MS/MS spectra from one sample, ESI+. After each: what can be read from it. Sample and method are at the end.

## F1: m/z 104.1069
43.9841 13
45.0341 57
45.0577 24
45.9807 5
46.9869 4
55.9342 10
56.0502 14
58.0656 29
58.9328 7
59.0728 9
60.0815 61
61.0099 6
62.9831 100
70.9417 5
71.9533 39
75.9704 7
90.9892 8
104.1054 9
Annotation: Ion formula C5H14NO+; adduct and structure open. Class: Organonitrogen compounds.
Peaks: 60.0815 C3H10N+ (loss of C2H4O); 58.0656 C3H8N+ (loss of C2H6O); 56.0502 C3H6N+ (loss of C2H8O); 45.0341 C2H5O+ (loss of C3H9N)

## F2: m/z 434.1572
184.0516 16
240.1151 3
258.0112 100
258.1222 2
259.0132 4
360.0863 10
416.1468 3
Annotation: Tentative formulas, best first: C17H28N3O8S+ 0.19.

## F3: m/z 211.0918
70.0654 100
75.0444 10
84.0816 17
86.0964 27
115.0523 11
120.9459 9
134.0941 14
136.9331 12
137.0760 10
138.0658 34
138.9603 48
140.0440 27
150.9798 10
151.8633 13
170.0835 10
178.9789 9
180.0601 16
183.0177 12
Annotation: Fragments with one fitting formula: 140.0440 C5H6N3O2+, 86.0964 C5H12N+, 84.0816 C5H10N+, 75.0444 C3H7O2+, 70.0654 C4H8N+. Possible markers: 86.0964 (leucine or isoleucine immonium), 84.0816 (lysine or pipecolate immonium), 70.0654 (proline immonium).

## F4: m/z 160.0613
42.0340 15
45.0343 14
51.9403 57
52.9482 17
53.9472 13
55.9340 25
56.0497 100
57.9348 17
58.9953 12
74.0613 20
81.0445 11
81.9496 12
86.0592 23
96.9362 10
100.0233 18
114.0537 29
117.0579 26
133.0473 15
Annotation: Neutral losses: C3H2O3 to 74.0613. Fragments with one fitting formula: 86.0592 C4H8NO+, 81.0445 C4H5N2+, 56.0497 C3H6N+, 45.0343 C2H5O+, 42.0340 C2H4N+.

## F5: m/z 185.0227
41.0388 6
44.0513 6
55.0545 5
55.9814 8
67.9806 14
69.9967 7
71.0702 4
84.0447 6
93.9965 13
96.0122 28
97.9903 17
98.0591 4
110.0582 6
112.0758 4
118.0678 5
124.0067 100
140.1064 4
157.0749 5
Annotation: Fragments with one fitting formula: 41.0388 C3H5+.

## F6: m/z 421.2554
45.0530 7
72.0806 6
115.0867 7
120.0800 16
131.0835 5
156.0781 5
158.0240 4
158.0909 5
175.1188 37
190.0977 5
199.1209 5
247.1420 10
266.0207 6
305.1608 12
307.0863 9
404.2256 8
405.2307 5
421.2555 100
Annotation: Ion formula probably C20H33N6O4+.
Chance of each structure for C20H32N6O4 [M+H]+: phenylalanylvalylarginine, CC(C)C(NC(=O)C(N)Cc1ccccc1)C(=O)NC(CCCN=C(N)N)C(=O)O (20%); Val-Phe-Arg, CC(C)C(N)C(=O)NC(Cc1ccccc1)C(=O)NC(CCCN=C(N)N)C(=O)O (11%); other (69%)
Peaks: 421.2555 C20H33N6O4+ precursor; 404.2256 C20H30N5O4+ (loss of NH3); 305.1608 C15H21N4O3+ (loss of C5H12N2O); 190.0977 C10H12N3O+; 175.1188 C6H15N4O2+; 120.0800 C8H10N+; 115.0867 C5H11N2O+; 72.0806 C4H10N+

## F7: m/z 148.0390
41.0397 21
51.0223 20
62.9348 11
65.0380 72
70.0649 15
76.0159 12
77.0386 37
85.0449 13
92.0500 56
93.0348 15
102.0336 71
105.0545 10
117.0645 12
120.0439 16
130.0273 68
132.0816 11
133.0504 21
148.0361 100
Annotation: Neutral losses: H2O to 130.0273, CO to 120.0439, CH2O2 to 102.0336. Tentative formulas, best first: C8H6NO2+ 0.95. Top candidate: [M+H]+ of C8H5NO2. Assuming C8H6NO2+: main product ions: 120.0439 C7H6NO+, 102.0336 C7H4N+, 92.0500 C6H6N+, 77.0386 C6H5+, 65.0380 C5H5+, 51.0223 C4H3+.

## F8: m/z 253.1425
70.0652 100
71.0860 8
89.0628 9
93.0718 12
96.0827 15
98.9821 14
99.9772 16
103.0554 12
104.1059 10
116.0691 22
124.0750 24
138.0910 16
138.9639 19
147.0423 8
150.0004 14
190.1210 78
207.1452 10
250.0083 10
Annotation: Fragments with one fitting formula: 116.0691 C5H10NO2+, 104.1059 C5H14NO+, 71.0860 C5H11+, 70.0652 C4H8N+. Possible markers: 70.0652 (proline immonium).

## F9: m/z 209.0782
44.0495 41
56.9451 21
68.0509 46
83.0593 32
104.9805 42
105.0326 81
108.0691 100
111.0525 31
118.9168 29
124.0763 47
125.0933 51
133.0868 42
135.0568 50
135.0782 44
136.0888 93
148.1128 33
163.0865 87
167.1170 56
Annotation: Neutral losses: C2H2O3 to 135.0782. Fragments with one fitting formula: 44.0495 C2H6N+.

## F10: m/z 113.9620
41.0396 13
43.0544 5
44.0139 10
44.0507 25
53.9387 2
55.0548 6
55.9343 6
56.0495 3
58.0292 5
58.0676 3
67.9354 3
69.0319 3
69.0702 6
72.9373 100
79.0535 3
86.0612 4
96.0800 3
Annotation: Unassigned.

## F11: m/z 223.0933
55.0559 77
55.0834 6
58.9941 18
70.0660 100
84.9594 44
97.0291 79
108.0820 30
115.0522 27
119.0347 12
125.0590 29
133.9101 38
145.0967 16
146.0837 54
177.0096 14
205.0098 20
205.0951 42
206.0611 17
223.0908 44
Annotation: Fragments with one fitting formula: 97.0291 C5H5O2+.

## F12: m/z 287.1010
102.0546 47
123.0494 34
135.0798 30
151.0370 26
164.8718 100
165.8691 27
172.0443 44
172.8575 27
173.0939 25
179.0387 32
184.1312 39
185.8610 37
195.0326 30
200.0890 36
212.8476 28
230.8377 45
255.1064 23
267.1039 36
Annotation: Fragments with one fitting formula: 102.0546 C4H8NO2+.

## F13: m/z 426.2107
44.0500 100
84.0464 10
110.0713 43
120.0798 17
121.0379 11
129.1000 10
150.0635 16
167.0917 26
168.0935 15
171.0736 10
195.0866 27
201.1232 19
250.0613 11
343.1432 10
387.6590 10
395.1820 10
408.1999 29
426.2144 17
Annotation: Neutral losses: H2O to 408.1999. Fragments with one fitting formula: 44.0500 C2H6N+.

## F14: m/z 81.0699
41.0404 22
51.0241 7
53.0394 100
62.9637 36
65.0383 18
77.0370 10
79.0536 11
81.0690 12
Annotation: Ion formula probably C6H9+.
Peaks: 81.0690 C6H9+ precursor; 65.0383 C5H5+ (loss of CH4); 53.0394 C4H5+ (loss of C2H4); 51.0241 C4H3+ (loss of C2H6)

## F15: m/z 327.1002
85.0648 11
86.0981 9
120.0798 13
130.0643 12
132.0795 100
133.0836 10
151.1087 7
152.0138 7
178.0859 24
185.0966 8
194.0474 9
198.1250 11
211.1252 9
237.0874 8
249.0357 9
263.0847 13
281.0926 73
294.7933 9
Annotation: Likely formula C14H18N2O5S ([M+H]+, ion C14H19N2O5S+).
Peaks: 281.0926 C13H17N2O3S+ (loss of CH2O2); 263.0847 C13H15N2O2S+ (loss of CH2O2 + H2O); 237.0874 C11H13N2O4+ (loss of C3H6OS); 211.1252 C11H19N2S+ (loss of C3O5); 194.0474 C6H12NO4S+ (loss of C8H7NO); 185.0966 C13H13O+ (loss of CH6N2O4S); 178.0859 C10H12NO2+ (loss of C4H7NO3S); 132.0795 C9H10N+ (loss of C5H9NO5S); 130.0643 C9H8N+ (loss of C5H11NO5S); 120.0798 C8H10N+; 85.0648 C5H9O+

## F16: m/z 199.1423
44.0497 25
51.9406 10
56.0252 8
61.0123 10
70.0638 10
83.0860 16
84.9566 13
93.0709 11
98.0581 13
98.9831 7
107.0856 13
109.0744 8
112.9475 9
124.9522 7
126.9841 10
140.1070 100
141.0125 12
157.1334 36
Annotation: Ion formula probably C10H19N2O2+.
Peaks: 157.1334 C8H17N2O+ (loss of C2H2O); 140.1070 C8H14NO+ (loss of C2H5NO); 107.0856 C8H11+ (loss of C2H8N2O2); 93.0709 C7H9+ (loss of C3H10N2O2); 83.0860 C6H11+ (loss of C4H8N2O2); 70.0638 C4H8N+ (loss of C6H11NO2); 44.0497 C2H6N+ (loss of C8H13NO2)

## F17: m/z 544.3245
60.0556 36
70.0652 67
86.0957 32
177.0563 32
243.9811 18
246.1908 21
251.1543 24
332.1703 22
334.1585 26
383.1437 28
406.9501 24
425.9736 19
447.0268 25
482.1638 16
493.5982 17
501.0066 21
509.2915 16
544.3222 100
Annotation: Fragments with one fitting formula: 86.0957 C5H12N+, 70.0652 C4H8N+. Possible markers: 86.0957 (leucine or isoleucine immonium), 70.0652 (proline immonium).

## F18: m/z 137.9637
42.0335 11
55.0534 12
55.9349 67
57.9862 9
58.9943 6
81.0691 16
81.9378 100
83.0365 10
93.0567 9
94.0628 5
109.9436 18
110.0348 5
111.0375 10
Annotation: Likely inorganic or metal-containing ion.

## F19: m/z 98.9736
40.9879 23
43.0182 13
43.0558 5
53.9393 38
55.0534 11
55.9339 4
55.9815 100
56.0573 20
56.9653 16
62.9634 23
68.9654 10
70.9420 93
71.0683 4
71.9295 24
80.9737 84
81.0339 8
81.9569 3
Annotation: Likely inorganic or metal-containing ion.

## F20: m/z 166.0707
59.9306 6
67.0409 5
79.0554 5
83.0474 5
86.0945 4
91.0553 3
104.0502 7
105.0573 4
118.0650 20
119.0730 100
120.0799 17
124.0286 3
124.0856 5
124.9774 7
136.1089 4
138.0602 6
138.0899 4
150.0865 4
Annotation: Fragments with one fitting formula: 104.0502 C7H6N+.

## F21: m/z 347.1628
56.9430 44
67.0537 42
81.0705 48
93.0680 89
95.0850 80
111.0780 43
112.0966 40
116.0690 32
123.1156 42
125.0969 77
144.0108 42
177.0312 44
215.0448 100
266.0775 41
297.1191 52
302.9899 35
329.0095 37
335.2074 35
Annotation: Fragments with one fitting formula: 125.0969 C8H13O+, 95.0850 C7H11+, 81.0705 C6H9+, 67.0537 C5H7+.

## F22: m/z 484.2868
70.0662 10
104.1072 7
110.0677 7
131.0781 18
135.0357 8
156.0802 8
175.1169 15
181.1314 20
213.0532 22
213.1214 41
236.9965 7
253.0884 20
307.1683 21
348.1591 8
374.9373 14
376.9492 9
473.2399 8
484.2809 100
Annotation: Fragments with one fitting formula: 156.0802 C11H10N+, 104.1072 C5H14NO+, 70.0662 C4H8N+. Possible markers: 104.1072 (choline), 70.0662 (proline immonium).

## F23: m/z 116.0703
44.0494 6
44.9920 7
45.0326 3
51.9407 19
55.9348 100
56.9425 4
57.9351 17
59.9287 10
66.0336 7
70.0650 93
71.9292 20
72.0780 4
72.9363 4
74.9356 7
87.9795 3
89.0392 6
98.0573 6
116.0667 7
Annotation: Ion formula C5H10NO2+; adduct and structure open. Much of the strong signal is not assigned to this ion.

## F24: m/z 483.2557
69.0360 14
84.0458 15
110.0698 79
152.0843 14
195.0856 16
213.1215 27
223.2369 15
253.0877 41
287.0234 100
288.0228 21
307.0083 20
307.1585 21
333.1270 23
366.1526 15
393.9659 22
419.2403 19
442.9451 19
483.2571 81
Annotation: Neutral losses: CH2O2 + H2O to 419.2403.

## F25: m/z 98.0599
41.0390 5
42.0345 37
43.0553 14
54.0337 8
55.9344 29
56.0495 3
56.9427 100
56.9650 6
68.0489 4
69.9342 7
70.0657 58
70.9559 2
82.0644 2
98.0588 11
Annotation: Likely formula C5H7NO ([M+H]+, ion C5H8NO+). Much of the strong signal is not assigned to this ion.

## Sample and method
Organism or sample type: Homo sapiens
Mass spectrometer: 6545 Q-TOF LC/MS
Study: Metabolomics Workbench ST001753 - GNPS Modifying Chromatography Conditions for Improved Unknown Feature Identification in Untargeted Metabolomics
Tags: GNPS
Accession: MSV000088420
